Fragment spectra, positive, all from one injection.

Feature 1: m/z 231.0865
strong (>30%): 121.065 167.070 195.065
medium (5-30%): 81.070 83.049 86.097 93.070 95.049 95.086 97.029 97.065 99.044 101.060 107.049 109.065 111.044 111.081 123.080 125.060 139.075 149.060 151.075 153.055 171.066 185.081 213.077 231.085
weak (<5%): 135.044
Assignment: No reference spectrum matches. Formula: undetermined. Precursor loses H2O to 213.077, 2 H2O to 195.065, CH2O2 to 185.081, CH2O2 + H2O to 167.070. By mass alone: 167.070 C9H11O3+, 153.055 C8H9O3+, 139.075 C8H11O2+, 121.065 C8H9O+, 97.065 C6H9O+. Retention time: 145 s.

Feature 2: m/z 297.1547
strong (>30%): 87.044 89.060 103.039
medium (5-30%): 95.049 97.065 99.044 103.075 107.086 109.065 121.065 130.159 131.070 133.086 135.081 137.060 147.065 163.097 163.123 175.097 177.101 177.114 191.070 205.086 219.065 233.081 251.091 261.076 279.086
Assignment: Probably not a sample metabolite as such: magnesium adduct ion, MgC17H23NO2+. (p = 0.78). Retention time: 180 s.

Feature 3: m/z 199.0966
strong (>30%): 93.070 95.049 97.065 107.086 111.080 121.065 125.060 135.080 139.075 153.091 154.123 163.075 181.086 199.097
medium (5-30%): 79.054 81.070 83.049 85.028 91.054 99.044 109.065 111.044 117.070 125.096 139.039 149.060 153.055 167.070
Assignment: Main product ions: 181.086 C10H13O3+, 153.091 C9H13O2+, 135.080 C9H11O+, 121.065 C8H9O+, 107.086 C8H11+, 93.070 C7H9+. Likely formula C10H14O4 ([M+H]+, ion C10H15O4+). (p = 0.90). Retention time: 202 s.

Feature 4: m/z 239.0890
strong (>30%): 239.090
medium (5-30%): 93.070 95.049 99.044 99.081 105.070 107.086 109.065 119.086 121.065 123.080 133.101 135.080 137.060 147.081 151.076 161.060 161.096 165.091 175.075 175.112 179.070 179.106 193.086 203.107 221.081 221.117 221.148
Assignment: Main product ions: 179.070 C10H11O3+, 151.076 C9H11O2+, 99.081 C6H11O+. Likely formula C10H16O5 ([M+Na]+, ion C10H16NaO5+). (p = 0.88). Retention time: 226 s.

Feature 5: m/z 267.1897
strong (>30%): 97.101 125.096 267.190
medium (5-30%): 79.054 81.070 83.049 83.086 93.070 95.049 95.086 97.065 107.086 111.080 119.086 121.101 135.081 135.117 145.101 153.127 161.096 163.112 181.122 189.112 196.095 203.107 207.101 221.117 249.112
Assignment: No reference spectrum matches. Formula: undetermined. By mass alone: 135.117 C10H15+, 107.086 C8H11+, 97.101 C7H13+, 93.070 C7H9+, 83.086 C6H11+. Retention time: 246 s.

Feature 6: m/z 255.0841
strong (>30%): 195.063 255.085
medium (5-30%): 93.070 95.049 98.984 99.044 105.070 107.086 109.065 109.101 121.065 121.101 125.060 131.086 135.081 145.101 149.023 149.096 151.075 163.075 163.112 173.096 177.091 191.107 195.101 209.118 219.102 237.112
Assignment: The ion is C10H16NaO6+. Retention time: 248 s.

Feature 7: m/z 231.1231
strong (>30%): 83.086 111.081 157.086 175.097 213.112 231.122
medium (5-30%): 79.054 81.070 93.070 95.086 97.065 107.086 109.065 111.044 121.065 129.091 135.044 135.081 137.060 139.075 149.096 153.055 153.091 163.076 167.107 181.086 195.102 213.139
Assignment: Peaks explained: 213.112 C11H17O4+, 175.097 C8H15O4+, 111.081 C7H11O+, 83.086 C6H11+. Tentatively the lipid MG 8:1;O2 (C11H20O6, [M+H-H2O]+). (p = 0.72). Retention time: 249 s.

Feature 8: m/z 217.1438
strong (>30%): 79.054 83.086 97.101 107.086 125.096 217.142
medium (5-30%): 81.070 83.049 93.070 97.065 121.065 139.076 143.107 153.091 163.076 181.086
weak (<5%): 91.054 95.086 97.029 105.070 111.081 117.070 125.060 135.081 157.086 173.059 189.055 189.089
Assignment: Peaks explained: 125.096 C8H13O+, 107.086 C8H11+, 97.101 C7H13+. Tentatively the lipid MG 8:0;O (C11H22O5, [M+H-H2O]+). (p = 0.68). Retention time: 256 s.

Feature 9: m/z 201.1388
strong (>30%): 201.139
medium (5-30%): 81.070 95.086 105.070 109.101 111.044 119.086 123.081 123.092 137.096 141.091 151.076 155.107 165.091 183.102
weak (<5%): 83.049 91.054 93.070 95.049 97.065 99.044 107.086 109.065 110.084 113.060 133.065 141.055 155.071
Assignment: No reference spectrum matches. Formula: undetermined. By mass alone: 119.086 C9H11+, 109.101 C8H13+, 105.070 C8H9+, 95.086 C7H11+, 81.070 C6H9+. Retention time: 257 s.

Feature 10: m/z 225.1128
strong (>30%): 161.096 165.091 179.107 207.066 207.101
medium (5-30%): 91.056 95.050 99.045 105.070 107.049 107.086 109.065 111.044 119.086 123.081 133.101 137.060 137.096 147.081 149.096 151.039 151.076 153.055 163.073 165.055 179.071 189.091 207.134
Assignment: Fragment formulas: 207.101 C12H15O3+, 179.107 C11H15O2+, 165.091 C10H13O2+. Likely formula C12H16O4 ([M+H]+, ion C12H17O4+). (p = 0.88). Retention time: 261 s.

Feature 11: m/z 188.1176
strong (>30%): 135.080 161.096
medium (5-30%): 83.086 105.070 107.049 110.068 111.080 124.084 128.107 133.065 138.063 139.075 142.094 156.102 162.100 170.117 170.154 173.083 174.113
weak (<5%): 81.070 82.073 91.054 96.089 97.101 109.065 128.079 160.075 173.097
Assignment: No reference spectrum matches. Formula: undetermined. By mass alone: 156.102 C8H14NO2+, 135.080 C9H11O+, 111.080 C7H11O+, 105.070 C8H9+, 83.086 C6H11+. Retention time: 270 s.

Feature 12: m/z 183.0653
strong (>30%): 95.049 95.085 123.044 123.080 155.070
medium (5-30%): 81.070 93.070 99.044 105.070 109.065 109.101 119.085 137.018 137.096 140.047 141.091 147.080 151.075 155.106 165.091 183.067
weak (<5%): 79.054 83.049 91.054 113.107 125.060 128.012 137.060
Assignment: Fragment formulas: 155.070 C8H11O3+, 123.044 C7H7O2+, 95.085 C7H11+, 95.049 C6H7O+. [M+H]+ of C9H10O4; a weak lead is Syringaldehyde, COc1cc(C=O)cc(OC)c1O or something close to it. (p = 0.52). Retention time: 271 s.
Candidates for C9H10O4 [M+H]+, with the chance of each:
Syringaldehyde, COc1cc(C=O)cc(OC)c1O: 0.18
not listed: 0.82

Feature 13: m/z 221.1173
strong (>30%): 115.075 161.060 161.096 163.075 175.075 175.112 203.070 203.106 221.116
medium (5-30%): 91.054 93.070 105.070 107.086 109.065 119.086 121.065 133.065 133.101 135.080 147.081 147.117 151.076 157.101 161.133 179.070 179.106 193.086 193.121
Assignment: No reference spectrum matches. Formula: undetermined. Precursor loses H2O to 203.106, CH2O2 to 175.112, C2H6O to 175.075, C2H4O2 to 161.096. By mass alone: 119.086 C9H11+, 115.075 C6H11O2+, 109.065 C7H9O+, 105.070 C8H9+, 91.054 C7H7+. Possible markers: 91.054 (benzyl or tropylium). Retention time: 281 s.

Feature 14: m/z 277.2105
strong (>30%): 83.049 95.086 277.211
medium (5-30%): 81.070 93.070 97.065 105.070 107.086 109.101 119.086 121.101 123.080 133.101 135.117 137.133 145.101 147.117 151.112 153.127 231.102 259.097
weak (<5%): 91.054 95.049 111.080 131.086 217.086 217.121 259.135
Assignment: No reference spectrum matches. Formula: undetermined. Retention time: 297 s.

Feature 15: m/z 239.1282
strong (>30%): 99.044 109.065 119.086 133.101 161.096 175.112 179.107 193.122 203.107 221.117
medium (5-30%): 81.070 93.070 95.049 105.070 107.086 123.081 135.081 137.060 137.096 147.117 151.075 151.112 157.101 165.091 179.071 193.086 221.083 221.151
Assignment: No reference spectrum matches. Formula: undetermined. Precursor loses H2O to 221.117, CH2O2 to 193.122, C2H4O2 to 179.107, CH2O2 + H2O to 175.112. By mass alone: 119.086 C9H11+, 109.065 C7H9O+, 107.086 C8H11+, 105.070 C8H9+, 99.044 C5H7O2+. Retention time: 304 s.

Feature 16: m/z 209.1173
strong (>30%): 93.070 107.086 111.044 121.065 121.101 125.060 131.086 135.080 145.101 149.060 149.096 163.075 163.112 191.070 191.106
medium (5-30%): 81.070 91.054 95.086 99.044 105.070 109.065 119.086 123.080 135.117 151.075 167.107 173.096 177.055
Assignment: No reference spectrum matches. Formula: undetermined. Precursor loses H2O to 191.106, CH2O2 to 163.112, C2H4O2 to 149.096, CH2O2 + H2O to 145.101. By mass alone: 163.112 C11H15O+, 149.096 C10H13O+, 145.101 C11H13+, 125.060 C7H9O2+, 107.086 C8H11+. Retention time: 312 s.

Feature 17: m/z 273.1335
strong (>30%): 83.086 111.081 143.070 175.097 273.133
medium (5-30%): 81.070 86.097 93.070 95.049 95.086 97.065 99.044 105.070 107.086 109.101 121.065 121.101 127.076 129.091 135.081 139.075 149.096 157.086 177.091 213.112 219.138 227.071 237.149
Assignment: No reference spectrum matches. Formula: undetermined. Precursor loses C2H4O2 to 213.112, C6H10O4 to 127.076, C6H10O5 to 111.081, C6H12O6 to 93.070. By mass alone: 157.086 C8H13O3+, 143.070 C7H11O3+, 127.076 C7H11O2+, 111.081 C7H11O+, 83.086 C6H11+. Retention time: 330 s.

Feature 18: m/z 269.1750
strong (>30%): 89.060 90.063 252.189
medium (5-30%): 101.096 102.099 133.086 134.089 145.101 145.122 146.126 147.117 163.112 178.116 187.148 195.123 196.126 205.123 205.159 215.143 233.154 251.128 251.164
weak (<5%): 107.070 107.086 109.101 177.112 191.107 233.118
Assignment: Main product ions: 205.159 C14H21O+, 147.117 C11H15+. Ion formula probably C15H25O4+. Retention time: 336 s.

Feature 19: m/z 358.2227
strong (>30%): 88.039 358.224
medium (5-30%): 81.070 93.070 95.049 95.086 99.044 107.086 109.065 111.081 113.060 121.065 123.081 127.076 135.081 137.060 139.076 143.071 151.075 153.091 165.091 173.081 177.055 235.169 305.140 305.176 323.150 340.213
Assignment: Likely formula C18H31NO6 ([M+H]+, ion C18H32NO6+). A better scan would help confirm this. (p = 0.73). Retention time: 339 s.

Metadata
Source given for the study: environmental samples
Instrument: Q Exactive
Material: aerosol filter extract
Title: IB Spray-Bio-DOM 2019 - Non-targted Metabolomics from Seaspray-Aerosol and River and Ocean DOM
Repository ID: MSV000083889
